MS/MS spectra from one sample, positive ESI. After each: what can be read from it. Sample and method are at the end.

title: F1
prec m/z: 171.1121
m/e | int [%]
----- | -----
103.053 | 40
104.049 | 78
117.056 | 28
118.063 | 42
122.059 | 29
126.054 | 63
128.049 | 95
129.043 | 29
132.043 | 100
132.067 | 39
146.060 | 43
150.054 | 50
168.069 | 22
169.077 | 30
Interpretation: Best ion formula, uncertain: C8H15N2O2+. The call may need more than this one scan. Some main peaks are unassigned, so the spectrum may be mixed. Observed at 336 s.

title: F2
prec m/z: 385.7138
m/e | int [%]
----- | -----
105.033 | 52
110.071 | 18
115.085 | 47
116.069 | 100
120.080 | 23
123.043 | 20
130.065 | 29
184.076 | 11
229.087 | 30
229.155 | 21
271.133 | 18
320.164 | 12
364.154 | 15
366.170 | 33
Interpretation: By mass alone: 116.069 C5H10NO2+, 115.085 C5H11N2O+. Formula: undetermined. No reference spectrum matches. Observed at 341 s.

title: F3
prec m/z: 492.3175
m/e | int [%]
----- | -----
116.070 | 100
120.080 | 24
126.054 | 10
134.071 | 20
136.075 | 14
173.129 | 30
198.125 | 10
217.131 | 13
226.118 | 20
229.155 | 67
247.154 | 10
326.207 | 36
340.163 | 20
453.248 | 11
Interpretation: By mass alone: 116.070 C5H10NO2+. Tentative formulas, best first: C30H42N3O3+ (86% of fragment height). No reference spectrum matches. Observed at 346 s.

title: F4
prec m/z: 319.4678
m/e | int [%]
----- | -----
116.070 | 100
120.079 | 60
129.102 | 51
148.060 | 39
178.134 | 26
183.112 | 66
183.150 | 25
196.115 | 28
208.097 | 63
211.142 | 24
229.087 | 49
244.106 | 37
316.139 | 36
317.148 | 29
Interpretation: By mass alone: 116.070 C5H10NO2+. Formula: undetermined. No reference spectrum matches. Observed at 353 s.

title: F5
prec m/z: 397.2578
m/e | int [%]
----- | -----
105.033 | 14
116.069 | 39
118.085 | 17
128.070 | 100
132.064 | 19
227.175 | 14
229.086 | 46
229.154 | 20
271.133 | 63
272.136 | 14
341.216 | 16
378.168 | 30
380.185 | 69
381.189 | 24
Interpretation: By mass alone: 132.064 C5H10NO3+, 118.085 C5H12NO2+, 116.069 C5H10NO2+. Formula: undetermined. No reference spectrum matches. Observed at 353 s.

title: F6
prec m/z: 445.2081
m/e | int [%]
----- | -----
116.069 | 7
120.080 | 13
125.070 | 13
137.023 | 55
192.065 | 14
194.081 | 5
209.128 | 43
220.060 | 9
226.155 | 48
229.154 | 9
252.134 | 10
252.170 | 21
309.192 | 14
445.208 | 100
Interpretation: By mass alone: 116.069 C5H10NO2+. Tentative formulas, best first: C19H33N4O6S+ (100% of fragment height). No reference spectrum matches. Observed at 355 s.

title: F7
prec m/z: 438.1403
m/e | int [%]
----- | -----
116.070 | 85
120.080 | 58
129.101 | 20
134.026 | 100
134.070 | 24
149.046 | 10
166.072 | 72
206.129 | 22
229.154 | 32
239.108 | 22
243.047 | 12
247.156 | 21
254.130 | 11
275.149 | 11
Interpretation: By mass alone: 116.070 C5H10NO2+. Formula: undetermined. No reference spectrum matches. Observed at 357 s.

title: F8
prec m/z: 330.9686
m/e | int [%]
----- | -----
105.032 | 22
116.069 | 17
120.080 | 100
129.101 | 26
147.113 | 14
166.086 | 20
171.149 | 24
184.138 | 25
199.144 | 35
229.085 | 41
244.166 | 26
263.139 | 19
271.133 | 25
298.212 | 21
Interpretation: By mass alone: 116.069 C5H10NO2+. Formula: undetermined. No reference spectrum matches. Observed at 357 s.

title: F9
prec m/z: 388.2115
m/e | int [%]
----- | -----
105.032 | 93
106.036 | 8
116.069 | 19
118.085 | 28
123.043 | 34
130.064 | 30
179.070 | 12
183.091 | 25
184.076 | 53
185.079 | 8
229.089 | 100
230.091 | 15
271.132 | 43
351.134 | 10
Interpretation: By mass alone: 118.085 C5H12NO2+, 116.069 C5H10NO2+. Formula: undetermined. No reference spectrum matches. Observed at 361 s.

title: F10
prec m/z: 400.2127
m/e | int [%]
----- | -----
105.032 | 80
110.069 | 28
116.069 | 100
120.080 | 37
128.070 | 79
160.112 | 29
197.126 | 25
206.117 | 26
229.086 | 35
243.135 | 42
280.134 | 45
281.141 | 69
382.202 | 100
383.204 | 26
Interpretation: Losses from the precursor: H2O to 382.202. Tentative formulas, best first: C23H30NO5+ (92% of fragment height). If C23H30NO5+: fragments: 382.202 C23H28NO4+, 280.134 C18H18NO2+, 243.135 C16H19O2+, 229.086 C14H13O3+, 206.117 C12H16NO2+, 160.112 C11H14N+, 128.070 C6H10NO2+, 116.069 C5H10NO2+, 105.032 C7H5O+. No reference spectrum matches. Observed at 363 s.

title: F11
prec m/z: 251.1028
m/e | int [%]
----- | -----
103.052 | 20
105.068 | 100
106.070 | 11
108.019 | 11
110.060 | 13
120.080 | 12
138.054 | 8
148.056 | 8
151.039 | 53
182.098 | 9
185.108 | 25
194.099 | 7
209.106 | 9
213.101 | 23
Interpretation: Tentative formulas, best first: C12H15N2O4+ (64% of fragment height). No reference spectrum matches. Observed at 364 s.

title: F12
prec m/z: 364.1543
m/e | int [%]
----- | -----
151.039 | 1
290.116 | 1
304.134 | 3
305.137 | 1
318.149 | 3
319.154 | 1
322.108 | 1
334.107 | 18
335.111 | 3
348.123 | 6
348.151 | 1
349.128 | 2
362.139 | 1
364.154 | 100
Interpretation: Losses from the precursor: CH2O2 to 318.149, C2H4O2 to 304.134. Tentative formulas, best first: C22H22NO4+ (96% of fragment height). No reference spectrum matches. Observed at 365 s.

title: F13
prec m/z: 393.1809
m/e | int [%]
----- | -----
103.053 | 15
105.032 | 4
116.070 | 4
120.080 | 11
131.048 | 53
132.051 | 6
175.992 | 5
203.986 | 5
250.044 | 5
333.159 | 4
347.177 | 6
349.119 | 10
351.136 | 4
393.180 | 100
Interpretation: Losses from the precursor: CH2O2 to 347.177. Tentative formulas, best first: C20H29N2O4S+ (89% of fragment height). Top candidate: [M+H]+ of C20H28N2O4S. If C20H29N2O4S+: main product ions: 351.136 C17H23N2O4S+, 349.119 C17H21N2O4S+, 347.177 C19H27N2O2S+, 333.159 C18H25N2O2S+, 131.048 C9H7O+, 116.070 C5H10NO2+, 105.032 C7H5O+, 103.053 C8H7+. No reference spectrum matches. Observed at 372 s.

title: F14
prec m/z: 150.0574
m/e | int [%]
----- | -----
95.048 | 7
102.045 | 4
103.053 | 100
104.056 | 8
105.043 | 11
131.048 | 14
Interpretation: Best ion formula, uncertain: C5H12NO2S+. Some main peaks are unassigned, so the spectrum may be mixed. Observed at 374 s.

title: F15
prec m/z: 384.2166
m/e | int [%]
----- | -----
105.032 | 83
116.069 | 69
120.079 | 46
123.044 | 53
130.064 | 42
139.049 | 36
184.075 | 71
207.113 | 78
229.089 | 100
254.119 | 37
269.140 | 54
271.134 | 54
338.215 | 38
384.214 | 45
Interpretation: Losses from the precursor: CH2O2 to 338.215. By mass alone: 116.069 C5H10NO2+. Formula: undetermined. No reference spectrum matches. Observed at 377 s.

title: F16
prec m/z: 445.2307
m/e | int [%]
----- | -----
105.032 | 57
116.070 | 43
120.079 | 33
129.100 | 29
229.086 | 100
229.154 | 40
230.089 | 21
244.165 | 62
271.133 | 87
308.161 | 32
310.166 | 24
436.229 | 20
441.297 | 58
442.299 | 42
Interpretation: By mass alone: 116.070 C5H10NO2+. Formula: undetermined. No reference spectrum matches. Observed at 377 s.

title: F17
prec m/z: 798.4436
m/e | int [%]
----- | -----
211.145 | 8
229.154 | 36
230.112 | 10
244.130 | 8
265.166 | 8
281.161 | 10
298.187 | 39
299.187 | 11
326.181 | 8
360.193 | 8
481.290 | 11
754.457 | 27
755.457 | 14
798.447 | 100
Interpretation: Losses from the precursor: CO2 to 754.457. Formula: undetermined. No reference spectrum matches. Observed at 378 s.

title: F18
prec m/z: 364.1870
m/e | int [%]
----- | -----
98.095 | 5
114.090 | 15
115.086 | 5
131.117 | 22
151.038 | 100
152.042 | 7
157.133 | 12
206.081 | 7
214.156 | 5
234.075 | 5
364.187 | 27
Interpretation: By mass alone: 115.086 C5H11N2O+, 98.095 C6H12N+. Formula: undetermined. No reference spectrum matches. Observed at 380 s.

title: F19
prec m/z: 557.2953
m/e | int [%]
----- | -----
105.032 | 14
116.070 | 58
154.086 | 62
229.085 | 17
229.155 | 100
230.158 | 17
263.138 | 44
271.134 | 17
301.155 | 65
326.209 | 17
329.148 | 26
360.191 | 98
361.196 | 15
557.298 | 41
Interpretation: By mass alone: 116.070 C5H10NO2+. Formula: undetermined. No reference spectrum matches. Observed at 382 s.

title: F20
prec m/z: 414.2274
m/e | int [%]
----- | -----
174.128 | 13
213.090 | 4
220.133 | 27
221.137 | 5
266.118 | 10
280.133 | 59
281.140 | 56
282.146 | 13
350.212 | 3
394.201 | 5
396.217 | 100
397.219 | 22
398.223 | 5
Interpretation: Losses from the precursor: H2O to 396.217. Tentative formulas, best first: C24H32NO5+ (97% of fragment height); C21H36NO5S+ (90% of fragment height). Top candidate: [M+H]+ of C24H31NO5. If C24H32NO5+: peaks explained: 396.217 C24H30NO4+, 280.133 C18H18NO2+, 266.118 C17H16NO2+, 220.133 C13H18NO2+, 213.090 C14H13O2+, 174.128 C12H16N+. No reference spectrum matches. Observed at 387 s.

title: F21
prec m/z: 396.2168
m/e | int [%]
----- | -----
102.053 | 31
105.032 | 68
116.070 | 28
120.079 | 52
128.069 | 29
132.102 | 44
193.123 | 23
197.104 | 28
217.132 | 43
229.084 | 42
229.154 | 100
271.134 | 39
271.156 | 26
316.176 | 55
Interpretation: By mass alone: 116.070 C5H10NO2+, 102.053 C4H8NO2+. Formula: undetermined. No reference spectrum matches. Observed at 389 s.

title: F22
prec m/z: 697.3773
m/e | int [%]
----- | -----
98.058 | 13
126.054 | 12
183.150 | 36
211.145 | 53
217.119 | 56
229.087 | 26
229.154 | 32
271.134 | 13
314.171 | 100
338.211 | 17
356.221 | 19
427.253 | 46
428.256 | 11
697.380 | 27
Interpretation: Formula: undetermined. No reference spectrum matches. Observed at 390 s.

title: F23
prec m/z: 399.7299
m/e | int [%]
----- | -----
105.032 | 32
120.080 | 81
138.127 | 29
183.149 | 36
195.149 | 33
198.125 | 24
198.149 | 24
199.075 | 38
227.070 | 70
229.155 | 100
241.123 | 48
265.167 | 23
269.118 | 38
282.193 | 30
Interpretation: Formula: undetermined. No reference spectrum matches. Observed at 404 s.

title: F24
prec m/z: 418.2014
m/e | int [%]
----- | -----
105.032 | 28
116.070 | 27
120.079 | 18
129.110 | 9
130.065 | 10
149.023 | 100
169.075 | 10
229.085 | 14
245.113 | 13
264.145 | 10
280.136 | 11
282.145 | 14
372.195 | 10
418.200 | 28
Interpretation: Losses from the precursor: CH2O2 to 372.195. By mass alone: 116.070 C5H10NO2+. Formula: undetermined. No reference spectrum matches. Observed at 407 s.

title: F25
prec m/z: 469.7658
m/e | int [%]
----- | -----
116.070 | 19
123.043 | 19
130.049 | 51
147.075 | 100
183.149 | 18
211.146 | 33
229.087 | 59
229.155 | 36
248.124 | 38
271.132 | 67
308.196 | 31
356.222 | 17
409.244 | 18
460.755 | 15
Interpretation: By mass alone: 116.070 C5H10NO2+. Formula: undetermined. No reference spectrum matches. Observed at 408 s.

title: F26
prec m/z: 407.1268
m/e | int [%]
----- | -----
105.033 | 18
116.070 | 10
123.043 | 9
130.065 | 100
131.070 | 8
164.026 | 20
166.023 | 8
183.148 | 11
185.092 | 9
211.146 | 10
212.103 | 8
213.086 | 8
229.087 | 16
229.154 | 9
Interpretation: By mass alone: 116.070 C5H10NO2+. Tentative formulas, best first: C15H23N2O11+ (88% of fragment height). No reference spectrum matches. Observed at 409 s.

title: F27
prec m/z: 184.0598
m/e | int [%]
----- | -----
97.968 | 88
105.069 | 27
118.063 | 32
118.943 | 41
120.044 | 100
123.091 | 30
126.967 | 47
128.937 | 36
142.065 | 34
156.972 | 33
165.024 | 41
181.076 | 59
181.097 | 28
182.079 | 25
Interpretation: Losses from the precursor: CH2O2 + H2O to 120.044. Formula: undetermined. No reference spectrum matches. Observed at 411 s.

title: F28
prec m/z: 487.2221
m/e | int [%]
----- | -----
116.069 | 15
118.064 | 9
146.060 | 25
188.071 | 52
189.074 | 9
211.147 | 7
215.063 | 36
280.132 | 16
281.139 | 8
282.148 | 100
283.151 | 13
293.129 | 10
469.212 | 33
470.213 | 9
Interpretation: Losses from the precursor: H2O to 469.212. By mass alone: 116.069 C5H10NO2+. Tentative formulas, best first: C26H35N2O5S+ (96% of fragment height); C29H31N2O5+ (100% of fragment height). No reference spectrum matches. Observed at 415 s.

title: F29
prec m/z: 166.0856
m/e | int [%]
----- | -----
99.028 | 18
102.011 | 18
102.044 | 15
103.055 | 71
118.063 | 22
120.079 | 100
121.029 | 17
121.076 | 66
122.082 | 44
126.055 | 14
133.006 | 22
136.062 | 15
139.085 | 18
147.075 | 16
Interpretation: Ion C9H12NO2+, likely [M+H]+ of C9H11NO2; structure open. Some main peaks are unassigned, so the spectrum may be mixed. Observed at 417 s.

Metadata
Species: Photorhabdus or Xenorhabdus
Instrument: impact
Study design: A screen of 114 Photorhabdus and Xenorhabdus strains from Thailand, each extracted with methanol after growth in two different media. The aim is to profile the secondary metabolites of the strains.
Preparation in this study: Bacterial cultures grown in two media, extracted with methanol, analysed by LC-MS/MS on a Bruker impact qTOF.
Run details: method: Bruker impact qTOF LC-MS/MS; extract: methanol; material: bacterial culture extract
Title: PhotoXeno Thai screen
Keywords: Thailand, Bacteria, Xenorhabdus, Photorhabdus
